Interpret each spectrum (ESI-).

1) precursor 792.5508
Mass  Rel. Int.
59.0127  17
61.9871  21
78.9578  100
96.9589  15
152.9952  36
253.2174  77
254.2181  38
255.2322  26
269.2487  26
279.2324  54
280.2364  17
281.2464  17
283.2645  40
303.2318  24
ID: No annotation.

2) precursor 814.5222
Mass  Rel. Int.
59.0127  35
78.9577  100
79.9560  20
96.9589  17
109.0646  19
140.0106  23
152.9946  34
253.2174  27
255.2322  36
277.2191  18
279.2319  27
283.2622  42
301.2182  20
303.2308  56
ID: No annotation.

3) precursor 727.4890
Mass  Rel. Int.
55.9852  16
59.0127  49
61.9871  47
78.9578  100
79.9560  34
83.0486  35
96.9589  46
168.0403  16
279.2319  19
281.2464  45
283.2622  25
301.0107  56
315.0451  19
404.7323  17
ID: Unknown.

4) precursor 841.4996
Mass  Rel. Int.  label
59.0129  37  C2H3O2-
61.9872  28
78.9578  88  O3P-
96.9681  12  H2O4P-
152.9947  53
255.2322  9  C16H31O2-
259.2403  8  C19H31-
281.2464  16  C18H33O2-
283.2418  20  C21H31-
301.0275  16
303.2324  100
304.2320  16
327.2345  23
329.2489  12
ID: The ion is C46H75NaO10P-. Class: Glycerophospholipids. This ion alone may not settle the call.

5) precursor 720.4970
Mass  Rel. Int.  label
59.0128  31  C2H3O2-
78.9578  86  O3P-
140.0109  37  C2H7NO4P-
152.9946  6
163.0158  6  C5H8O4P-
196.0387  24
203.1788  8  C15H23-
239.2378  20
257.2266  35  C19H29-
301.2184  100
302.2181  11
303.2319  37  C20H31O2-
418.2718  14  C21H41NO5P-
436.2816  28  C21H43NO6P-
ID: The ion is C41H71NO7P-.

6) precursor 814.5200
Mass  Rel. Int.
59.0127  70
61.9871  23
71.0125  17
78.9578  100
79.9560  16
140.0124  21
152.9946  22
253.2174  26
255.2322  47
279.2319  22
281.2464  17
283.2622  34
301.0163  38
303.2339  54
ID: Not annotated.

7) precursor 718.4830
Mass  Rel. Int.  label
59.0127  24  C2H3O2-
61.9871  14
78.9578  100  O3P-
96.9589  16
140.0106  21  C2H7NO4P-
152.9946  21
196.0384  14
253.2174  10
255.2322  18  C16H31O2-
281.2464  25  C18H33O2-
301.0163  16
301.2182  16
327.2315  12  C22H31O2-
434.2719  11
ID: Best ion formula, uncertain: C41H69NO7P-.

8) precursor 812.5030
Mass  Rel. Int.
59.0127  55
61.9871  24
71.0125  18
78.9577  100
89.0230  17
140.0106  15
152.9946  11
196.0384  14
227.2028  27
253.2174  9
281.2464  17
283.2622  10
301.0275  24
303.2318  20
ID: No annotation.

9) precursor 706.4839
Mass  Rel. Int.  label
59.0127  29  C2H3O2-
61.9871  21
78.9577  100  O3P-
96.9589  19
99.9248  11
140.0106  17  C2H7NO4P-
152.9946  22
196.0354  12
255.2322  18  C16H31O2-
257.2268  13  C19H29-
283.2622  29  C18H35O2-
301.0163  39
301.2203  44
422.2661  14  C20H41NO6P-
ID: Best ion formula, uncertain: C40H69NO7P-.

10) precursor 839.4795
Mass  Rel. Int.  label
59.0127  29  C2H3O2-
61.9871  12
78.9578  100  O3P-
96.9691  10  H2O4P-
152.9949  26
223.0295  9
226.9970  16
253.2174  19
255.2322  21  C16H31O2-
279.2319  9  C18H31O2-
283.2622  9  C18H35O2-
301.2182  24
303.2318  16  C20H31O2-
327.2315  12  C22H31O2-
ID: Best ion formula, uncertain: C46H73NaO10P-. This ion alone may not settle the call.

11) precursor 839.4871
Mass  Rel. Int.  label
59.0127  44  C2H3O2-
61.9871  17
78.9577  100  O3P-
152.9946  21
223.0259  10
226.9970  13
253.2174  22
255.2315  24  C16H31O2-
257.2268  10  C19H29-
281.2514  9
283.2674  11
301.0275  10
301.2180  30
303.2324  26
ID: Best ion formula, uncertain: C46H73NaO10P-. This ion alone may not settle the call.

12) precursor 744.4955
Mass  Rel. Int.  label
59.0127  25  C2H3O2-
61.9876  16
78.9576  100  O3P-
96.9589  17
140.0106  18  C2H7NO4P-
152.9938  29
196.0376  23
253.2170  41
255.2322  40  C16H31O2-
279.2316  95  C18H31O2-
281.2453  47  C18H33O2-
283.2418  22  C21H31-
327.2315  21  C22H31O2-
434.2718  18
ID: Best ion formula, uncertain: C43H71NO7P-. This ion alone may not settle the call.

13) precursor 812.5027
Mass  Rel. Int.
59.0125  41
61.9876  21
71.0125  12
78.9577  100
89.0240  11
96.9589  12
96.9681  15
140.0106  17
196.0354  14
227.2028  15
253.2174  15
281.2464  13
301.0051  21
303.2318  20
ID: No annotation.

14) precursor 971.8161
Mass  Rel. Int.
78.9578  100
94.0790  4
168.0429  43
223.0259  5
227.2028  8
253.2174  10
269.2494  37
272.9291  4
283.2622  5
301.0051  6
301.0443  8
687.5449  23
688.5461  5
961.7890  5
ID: Probably SM 50:1;O2, C55H111N2O6P, as [M+HCOO]-.

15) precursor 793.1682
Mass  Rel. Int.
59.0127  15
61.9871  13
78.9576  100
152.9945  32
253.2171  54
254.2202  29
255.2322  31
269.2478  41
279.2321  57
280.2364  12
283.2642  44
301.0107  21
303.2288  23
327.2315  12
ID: No annotation.

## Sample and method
Source given for the study: Rattus norvegicus
MS platform: Thermo Q Exactive HF-X Orbitrap
Run details: method: negative ion mode, reversed phase HSS T3; chromatography: Reversed phase; ACQUITY UPLC HSS T3 (100 x 2.1mm,1.8um); material: Rat H9C2 cell line
Dataset: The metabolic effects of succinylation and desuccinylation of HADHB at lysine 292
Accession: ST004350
